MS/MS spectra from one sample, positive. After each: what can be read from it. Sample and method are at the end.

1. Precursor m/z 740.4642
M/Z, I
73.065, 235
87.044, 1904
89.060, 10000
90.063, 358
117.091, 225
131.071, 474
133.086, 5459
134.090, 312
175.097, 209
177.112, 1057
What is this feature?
Likely HO-PEG16-OH, OCCOCCOCCOCCOCCOCCOCCOCCOCCOCCOCCOCCOCCOCCOCCOCCO (C32H66O17, [M+NH4]+). Likely class: Organooxygen compounds. It comes off at 176 s.
Possible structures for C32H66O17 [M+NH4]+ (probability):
HO-PEG16-OH, OCCOCCOCCOCCOCCOCCOCCOCCOCCOCCOCCOCCOCCOCCOCCOCCO, p=84%
none of these, p=16%
Peak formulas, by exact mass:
87.044: C4H7O2+
89.060: C4H9O2+ from *CCOCCO
131.071: C6H11O3+
133.086: C6H13O3+ from *CCOCCOCCO
177.112: C8H17O4+ from *CCOCCOCCOCCO

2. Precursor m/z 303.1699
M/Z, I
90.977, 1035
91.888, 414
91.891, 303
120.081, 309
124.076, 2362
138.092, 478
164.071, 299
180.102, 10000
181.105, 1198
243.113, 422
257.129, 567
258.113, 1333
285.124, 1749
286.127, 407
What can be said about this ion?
Tentative composition C17H23N2O3+. It comes off at 178 s.
Peak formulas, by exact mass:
124.076: C7H10NO+
138.092: C8H12NO+
180.102: C10H14NO2+
243.113: C14H15N2O2+ (loss of C3H8O)
257.129: C15H17N2O2+ (loss of C2H6O)
258.113: C15H16NO3+ (loss of C2H7N)

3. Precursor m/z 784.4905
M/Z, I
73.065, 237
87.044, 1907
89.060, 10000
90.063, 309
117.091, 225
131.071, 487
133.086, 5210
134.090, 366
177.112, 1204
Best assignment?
Likely HO-PEG17-OH, OCCOCCOCCOCCOCCOCCOCCOCCOCCOCCOCCOCCOCCOCCOCCOCCOCCO (C34H70O18, [M+NH4]+). Likely class: Organooxygen compounds. It comes off at 179 s.
Possible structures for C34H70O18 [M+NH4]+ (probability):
HO-PEG17-OH, OCCOCCOCCOCCOCCOCCOCCOCCOCCOCCOCCOCCOCCOCCOCCOCCOCCO, p=87%
none of these, p=13%
Peak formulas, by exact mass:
87.044: C4H7O2+
89.060: C4H9O2+ from *CCOCCO
131.071: C6H11O3+
133.086: C6H13O3+ from *CCOCCOCCO
177.112: C8H17O4+ from *CCOCCOCCOCCO

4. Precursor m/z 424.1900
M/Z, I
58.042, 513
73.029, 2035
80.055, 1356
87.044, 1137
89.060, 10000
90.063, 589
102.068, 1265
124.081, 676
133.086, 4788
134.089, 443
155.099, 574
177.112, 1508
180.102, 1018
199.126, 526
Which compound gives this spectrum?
Tentative composition C20H30N3O5S+. This ion alone may not settle the call. It comes off at 179 s.
Peak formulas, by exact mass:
73.029: C3H5O2+
87.044: C4H7O2+
180.102: C10H14NO2+
199.126: C10H19N2S+

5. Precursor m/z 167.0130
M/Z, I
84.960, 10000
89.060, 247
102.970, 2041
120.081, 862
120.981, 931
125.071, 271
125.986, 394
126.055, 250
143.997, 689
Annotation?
Likely inorganic or metal-containing ion. It comes off at 180 s.

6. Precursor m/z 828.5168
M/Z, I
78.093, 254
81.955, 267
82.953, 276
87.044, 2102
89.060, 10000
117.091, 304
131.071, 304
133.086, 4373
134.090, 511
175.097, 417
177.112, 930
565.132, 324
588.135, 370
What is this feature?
[M+NH4]+ of C36H74O19; best candidate, uncertain: OCCOCCOCCOCCOCCOCCOCCOCCOCCOCCOCCOCCOCCOCCOCCOCCOCCOCCO. Likely class: Organooxygen compounds. It comes off at 181 s.
Possible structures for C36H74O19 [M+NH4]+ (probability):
OCCOCCOCCOCCOCCOCCOCCOCCOCCOCCOCCOCCOCCOCCOCCOCCOCCOCCO, p=70%
none of these, p=30%
Peak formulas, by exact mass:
87.044: C4H7O2+
89.060: C4H9O2+
133.086: C6H13O3+
175.097: C8H15O4+
177.112: C8H17O4+

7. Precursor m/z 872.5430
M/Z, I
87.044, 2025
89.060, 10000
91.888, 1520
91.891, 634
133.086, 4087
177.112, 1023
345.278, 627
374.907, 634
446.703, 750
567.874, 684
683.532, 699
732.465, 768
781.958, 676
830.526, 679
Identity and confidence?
Small ions: 133.086 C6H13O3+, 89.060 C4H9O2+, 87.044 C4H7O2+. Possible markers: 133.086 (polyethylene glycol unit), 89.060 (polyethylene glycol unit). No formula scored well. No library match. It comes off at 184 s.

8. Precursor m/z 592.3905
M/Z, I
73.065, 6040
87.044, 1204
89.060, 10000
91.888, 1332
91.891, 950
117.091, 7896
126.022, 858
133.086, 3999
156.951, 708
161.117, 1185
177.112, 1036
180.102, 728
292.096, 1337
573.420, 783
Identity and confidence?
[M+NH4]+ of C26H54O13; best candidate, uncertain: CCOCCOCCOCCOCCOCCOCCOCCOCCOCCOCCOCCOCCO. Likely class: Organooxygen compounds. It comes off at 186 s.
Possible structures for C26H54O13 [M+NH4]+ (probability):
CCOCCOCCOCCOCCOCCOCCOCCOCCOCCOCCOCCOCCO, p=60%
none of these, p=40%
Peak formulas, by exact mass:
73.065: C4H9O+
87.044: C4H7O2+
89.060: C4H9O2+
117.091: C6H13O2+
133.086: C6H13O3+
161.117: C8H17O3+
177.112: C8H17O4+
180.102: C10H14NO2+

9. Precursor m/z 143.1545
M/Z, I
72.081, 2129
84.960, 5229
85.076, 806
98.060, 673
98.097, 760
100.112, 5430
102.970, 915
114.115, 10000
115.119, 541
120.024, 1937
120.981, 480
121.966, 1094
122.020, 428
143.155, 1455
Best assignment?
Ion C8H19N2+, likely [M+H]+ of C8H18N2; structure open. It comes off at 188 s.
Peak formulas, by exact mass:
72.081: C4H10N+ (loss of C4H9N)
85.076: C4H9N2+ (loss of C4H10)
98.097: C6H12N+ (loss of C2H7N)
100.112: C6H14N+ (loss of C2H5N)
143.155: C8H19N2+ precursor

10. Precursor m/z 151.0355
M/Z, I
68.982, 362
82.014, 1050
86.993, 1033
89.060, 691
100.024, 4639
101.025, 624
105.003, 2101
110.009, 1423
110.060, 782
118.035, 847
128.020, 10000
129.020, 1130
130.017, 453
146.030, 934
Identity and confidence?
Likely magnesium adduct ion: MgC5H7N2O2+. It comes off at 188 s.

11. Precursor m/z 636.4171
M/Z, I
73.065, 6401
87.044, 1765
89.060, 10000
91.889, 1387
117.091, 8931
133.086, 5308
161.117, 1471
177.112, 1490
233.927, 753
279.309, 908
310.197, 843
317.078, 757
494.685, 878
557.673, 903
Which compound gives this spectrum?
[M+NH4]+ of C28H58O14; best candidate, uncertain: CCOCCOCCOCCOCCOCCOCCOCCOCCOCCOCCOCCOCCOCCO. Likely class: Organooxygen compounds. It comes off at 188 s.
Possible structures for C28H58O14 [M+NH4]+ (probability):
CCOCCOCCOCCOCCOCCOCCOCCOCCOCCOCCOCCOCCOCCO, p=65%
none of these, p=35%
Peak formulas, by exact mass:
73.065: C4H9O+
87.044: C4H7O2+
89.060: C4H9O2+
117.091: C6H13O2+
133.086: C6H13O3+
161.117: C8H17O3+
177.112: C8H17O4+

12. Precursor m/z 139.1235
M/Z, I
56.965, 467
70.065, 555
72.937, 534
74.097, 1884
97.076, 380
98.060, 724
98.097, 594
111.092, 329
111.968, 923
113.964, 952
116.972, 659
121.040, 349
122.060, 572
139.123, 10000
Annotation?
Tentative composition C8H15N2+. A better scan would help confirm this. It comes off at 190 s.

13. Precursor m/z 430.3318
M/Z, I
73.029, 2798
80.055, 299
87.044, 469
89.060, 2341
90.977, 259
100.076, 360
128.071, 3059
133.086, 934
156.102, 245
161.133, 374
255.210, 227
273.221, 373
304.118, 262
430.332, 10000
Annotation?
Ion C27H44NO3+, likely [M+H]+ of C27H43NO3; structure open. A better scan would help confirm this. It comes off at 205 s.
Peak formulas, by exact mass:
73.029: C3H5O2+
87.044: C4H7O2+
100.076: C5H10NO+
128.071: C6H10NO2+
156.102: C8H14NO2+
161.133: C12H17+
255.210: C19H27+
273.221: C19H29O+
430.332: C27H44NO3+ precursor

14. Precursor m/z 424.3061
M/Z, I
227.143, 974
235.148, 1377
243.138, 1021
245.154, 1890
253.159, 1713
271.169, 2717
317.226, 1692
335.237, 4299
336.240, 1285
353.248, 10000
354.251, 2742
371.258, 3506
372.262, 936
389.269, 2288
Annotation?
[M+NH4]+ of C24H38O5; best candidate, uncertain: 7-Ketodeoxycholic acid, CC(CCC(=O)O)C1CCC2C3C(=O)CC4CC(O)CCC4(C)C3CC(O)C12C. Likely class: Steroids and steroid derivatives. It comes off at 241 s.
Possible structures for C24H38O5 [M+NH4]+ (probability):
7-Ketodeoxycholic acid, CC(CCC(=O)O)C1CCC2C3C(=O)CC4CC(O)CCC4(C)C3CC(O)C12C, p=67%
none of these, p=33%
Peak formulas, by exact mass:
227.143: C16H19O+
335.237: C24H31O+ (loss of H11NO4)
353.248: C24H33O2+ (loss of H9NO3)
371.258: C24H35O3+ (loss of 2 H2O + NH3)
389.269: C24H37O4+ (loss of H2O + NH3)

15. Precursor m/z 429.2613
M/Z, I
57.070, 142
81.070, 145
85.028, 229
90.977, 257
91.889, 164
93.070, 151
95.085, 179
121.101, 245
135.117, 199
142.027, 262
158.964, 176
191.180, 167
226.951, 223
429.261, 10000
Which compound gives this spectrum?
Ion C24H38NaO5+, likely [M+Na]+ of C24H38O5; structure open. A better scan would help confirm this. It comes off at 243 s.
Possible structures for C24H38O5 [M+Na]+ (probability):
3-Dehydrocholic acid, CC(CCC(=O)O)C1CCC2C3C(O)CC4CC(=O)CCC4(C)C3CC(O)C12C, p=11%
Alfaprostol, COC(=O)CCCC=CCC1C(O)CC(O)C1C#CC(O)CCC1CCCCC1, p=9%
3alpha,6beta,7beta-Trihydroxy-5beta-chol-22-en-24-oic Acid, CC(C=CC(=O)O)C1CCC2C3C(O)C(O)C4CC(O)CCC4(C)C3CCC12C, p=4%
none of these, p=76%
Peak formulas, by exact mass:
57.070: C4H9+
81.070: C6H9+
85.028: C4H5O2+
93.070: C7H9+
95.085: C7H11+
121.101: C9H13+
135.117: C10H15+
142.027: C6H6O4+•
191.180: C14H23+
429.261: C24H38NaO5+ precursor

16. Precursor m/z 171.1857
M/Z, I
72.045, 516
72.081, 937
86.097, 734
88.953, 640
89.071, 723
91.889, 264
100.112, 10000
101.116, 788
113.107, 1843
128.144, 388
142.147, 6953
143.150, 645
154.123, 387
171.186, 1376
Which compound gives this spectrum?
Ion C10H23N2+, likely [M+H]+ of C10H22N2; structure open. It comes off at 247 s.
Possible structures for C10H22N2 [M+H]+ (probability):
N,N,N',N'-tetraethylethene-1,2-diamine, CCN(C=CN(CC)CC)CC, p=17%
none of these, p=83%
Peak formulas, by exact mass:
72.081: C4H10N+ (loss of C6H13N)
86.097: C5H12N+ (loss of C5H11N)
100.112: C6H14N+ (loss of C4H9N)
113.107: C6H13N2+ (loss of C4H10)
171.186: C10H23N2+ precursor

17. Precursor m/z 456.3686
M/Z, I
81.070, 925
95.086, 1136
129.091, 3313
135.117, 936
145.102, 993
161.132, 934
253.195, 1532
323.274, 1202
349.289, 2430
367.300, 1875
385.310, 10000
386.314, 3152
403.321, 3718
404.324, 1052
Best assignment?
[M+NH4]+ of C26H46O5; a weak lead is CC(O)C(O)CCC(C)C1CCC2C3C(O)CC4CC(O)CCC4(C)C3CC(O)C12C or something close to it. Likely class: Steroids and steroid derivatives. It comes off at 249 s.
Possible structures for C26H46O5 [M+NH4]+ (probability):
CC(O)C(O)CCC(C)C1CCC2C3C(O)CC4CC(O)CCC4(C)C3CC(O)C12C, p=22%
CC(CCC(O)CCO)C1CCC2C3C(O)CC4CC(O)CCC4(C)C3CC(O)C12C, p=13%
none of these, p=65%
Peak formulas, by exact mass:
81.070: C6H9+
95.086: C7H11+
129.091: C7H13O2+
135.117: C10H15+
145.102: C11H13+
161.132: C12H17+
323.274: C24H35+
367.300: C26H39O+ (loss of H11NO4)
385.310: C26H41O2+ (loss of H9NO3)
403.321: C26H43O3+ (loss of 2 H2O + NH3)

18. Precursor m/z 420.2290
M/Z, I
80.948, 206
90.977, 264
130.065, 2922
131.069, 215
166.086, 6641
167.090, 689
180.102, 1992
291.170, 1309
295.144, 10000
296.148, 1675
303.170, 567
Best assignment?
Tentative composition C25H30N3O3+. It comes off at 252 s.
Peak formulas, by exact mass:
130.065: C9H8N+
166.086: C9H12NO2+
180.102: C10H14NO2+
291.170: C16H23N2O3+
295.144: C18H19N2O2+
303.170: C17H23N2O3+

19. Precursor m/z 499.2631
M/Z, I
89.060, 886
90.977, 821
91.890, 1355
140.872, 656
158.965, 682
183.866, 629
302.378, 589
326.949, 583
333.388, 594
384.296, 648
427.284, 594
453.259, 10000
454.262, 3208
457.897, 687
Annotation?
Neutral losses: CH2O2 to 453.259. Small ions: 89.060 C4H9O2+. No formula scored well. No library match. It comes off at 259 s.

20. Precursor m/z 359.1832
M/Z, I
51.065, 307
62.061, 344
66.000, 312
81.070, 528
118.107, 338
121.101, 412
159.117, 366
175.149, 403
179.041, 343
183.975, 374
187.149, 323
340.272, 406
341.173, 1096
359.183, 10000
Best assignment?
Tentative composition C19H28NaO5+. It comes off at 260 s.
Peak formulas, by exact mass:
81.070: C6H9+
121.101: C9H13+
159.117: C12H15+
175.149: C13H19+
187.149: C14H19+
341.173: C19H26NaO4+ (loss of H2O)
359.183: C19H28NaO5+ precursor

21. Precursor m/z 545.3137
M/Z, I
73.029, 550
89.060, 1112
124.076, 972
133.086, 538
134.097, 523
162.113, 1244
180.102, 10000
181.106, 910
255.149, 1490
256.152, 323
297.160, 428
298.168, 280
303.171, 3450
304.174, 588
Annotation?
Ion C32H41N4O4+, likely [M+H]+ of C32H40N4O4; structure open. It comes off at 262 s.
Peak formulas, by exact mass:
73.029: C3H5O2+
124.076: C7H10NO+
134.097: C9H12N+
162.113: C7H16NO3+
180.102: C10H14NO2+
255.149: C16H19N2O+
297.160: C18H21N2O2+
303.171: C17H23N2O3+

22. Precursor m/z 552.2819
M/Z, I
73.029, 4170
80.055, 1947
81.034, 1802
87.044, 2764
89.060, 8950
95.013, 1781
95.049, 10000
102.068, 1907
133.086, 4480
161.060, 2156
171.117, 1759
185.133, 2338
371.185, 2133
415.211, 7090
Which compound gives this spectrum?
Small ions: 171.117 C13H15+, 133.086 C6H13O3+, 95.049 C6H7O+, 95.013 C5H3O2+, 89.060 C4H9O2+, 87.044 C4H7O2+, 81.034 C5H5O+, 73.029 C3H5O2+. Possible markers: 133.086 (polyethylene glycol unit), 89.060 (polyethylene glycol unit). Ranked ion formulas (unconfirmed): C28H42NO10+ (88% of fragment height). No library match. It comes off at 263 s.

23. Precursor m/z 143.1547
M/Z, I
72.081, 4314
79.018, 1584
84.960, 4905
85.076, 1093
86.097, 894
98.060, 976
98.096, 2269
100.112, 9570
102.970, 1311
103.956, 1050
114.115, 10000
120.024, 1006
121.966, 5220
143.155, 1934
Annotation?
Ion C8H19N2+, likely [M+H]+ of C8H18N2; structure open. It comes off at 264 s.
Peak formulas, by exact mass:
72.081: C4H10N+ (loss of C4H9N)
85.076: C4H9N2+ (loss of C4H10)
86.097: C5H12N+ (loss of C3H7N)
98.096: C6H12N+ (loss of C2H7N)
100.112: C6H14N+ (loss of C2H5N)
143.155: C8H19N2+ precursor

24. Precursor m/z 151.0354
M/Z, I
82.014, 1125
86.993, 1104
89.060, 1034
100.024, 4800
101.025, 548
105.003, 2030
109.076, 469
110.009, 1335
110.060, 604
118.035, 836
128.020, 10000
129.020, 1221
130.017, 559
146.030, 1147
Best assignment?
Likely magnesium adduct ion: MgC5H7N2O2+. It comes off at 264 s.

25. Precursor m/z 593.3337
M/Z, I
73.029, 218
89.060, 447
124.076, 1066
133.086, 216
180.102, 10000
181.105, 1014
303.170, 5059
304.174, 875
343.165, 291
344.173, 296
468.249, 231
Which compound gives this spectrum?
[M+H]+ of C33H44N4O6; best candidate, uncertain: Urobilinogen, CCC1=C(C)C(Cc2[nH]c(Cc3[nH]c(CC4NC(=O)C(C)=C4CC)c(C)c3CCC(=O)O)c(CCC(=O)O)c2C)NC1=O. Likely class: Tetrapyrroles and derivatives. It comes off at 265 s.
Possible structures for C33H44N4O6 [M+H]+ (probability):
Urobilinogen, CCC1=C(C)C(Cc2[nH]c(Cc3[nH]c(CC4NC(=O)C(C)=C4CC)c(C)c3CCC(=O)O)c(CCC(=O)O)c2C)NC1=O, p=64%
CCC1=C(C)C(Cc2[nH]c(Cc3[nH]c(CC4NC(=O)C(CC)=C4C)c(C)c3CCC(=O)O)c(CCC(=O)O)c2C)NC1=O, p=6%
none of these, p=30%
Peak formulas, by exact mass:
124.076: C7H10NO+
180.102: C10H14NO2+
303.170: C17H23N2O3+

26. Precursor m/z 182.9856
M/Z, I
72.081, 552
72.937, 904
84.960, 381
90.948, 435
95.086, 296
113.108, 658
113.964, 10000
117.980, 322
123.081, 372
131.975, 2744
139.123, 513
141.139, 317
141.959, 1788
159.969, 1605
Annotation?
Likely inorganic or metal-containing ion. It comes off at 268 s.

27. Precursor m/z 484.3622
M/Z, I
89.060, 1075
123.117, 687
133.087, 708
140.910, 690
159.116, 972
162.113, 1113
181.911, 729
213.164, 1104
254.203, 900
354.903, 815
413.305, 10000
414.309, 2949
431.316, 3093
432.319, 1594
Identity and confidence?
[M+NH4]+ of C27H46O6; probably CC(CCCC(CO)C(=O)O)C1CCC2C3C(O)CC4CC(O)CCC4(C)C3CC(O)C12C or a near isomer. Likely class: Steroids and steroid derivatives. It comes off at 269 s.
Possible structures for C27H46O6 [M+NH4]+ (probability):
CC(CCC(O)C(C)C(=O)O)C1CCC2C3C(O)CC4CC(O)CCC4(C)C3CC(O)C12C, p=29%
CC(CCCC(C)(O)C(=O)O)C1CCC2C3C(O)CC4CC(O)CCC4(C)C3CC(O)C12C, p=9%
CC(CC(O)CC(C)C1CCC2C3C(O)CC4CC(O)CCC4(C)C3CC(O)C12C)C(=O)O, p=8%
CC(CCCC(C)C1CCC2C3C(O)C(O)C4CC(O)CCC4(C)C3CC(O)C12C)C(=O)O, p=7%
CC(CCCC(CO)C(=O)O)C1CCC2C3C(O)CC4CC(O)CCC4(C)C3CC(O)C12C, p=5%
none of these, p=42%
Peak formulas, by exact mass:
123.117: C9H15+
159.116: C12H15+
162.113: C7H16NO3+
213.164: C16H21+
413.305: C27H41O3+ (loss of H9NO3)
431.316: C27H43O4+ (loss of 2 H2O + NH3)

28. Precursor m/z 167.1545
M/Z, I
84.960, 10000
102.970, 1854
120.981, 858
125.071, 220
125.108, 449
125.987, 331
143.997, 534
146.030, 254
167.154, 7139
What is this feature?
Tentative composition C10H19N2+. The call may need more than this one scan. Some main peaks are unassigned, so the spectrum may be mixed. It comes off at 272 s.

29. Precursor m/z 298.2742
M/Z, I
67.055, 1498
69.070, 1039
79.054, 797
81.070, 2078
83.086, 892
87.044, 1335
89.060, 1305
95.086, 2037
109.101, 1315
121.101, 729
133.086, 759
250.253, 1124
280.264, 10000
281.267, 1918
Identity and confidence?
Ion C18H36NO2+, likely [M+H]+ of C18H35NO2; structure open. It comes off at 274 s.
Peak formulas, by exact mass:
67.055: C5H7+
69.070: C5H9+
79.054: C6H7+
81.070: C6H9+
83.086: C6H11+
87.044: C4H7O2+
95.086: C7H11+
109.101: C8H13+
121.101: C9H13+
250.253: C17H32N+ (loss of CH4O2)
280.264: C18H34NO+ (loss of H2O)

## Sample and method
Organism: Homo sapiens
Acquired on: Q Exactive
Preparation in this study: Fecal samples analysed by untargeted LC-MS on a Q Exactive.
Clinical group: inflammatory bowel disease
Material: feces
Title: IBD Stool Samples Metabolomics
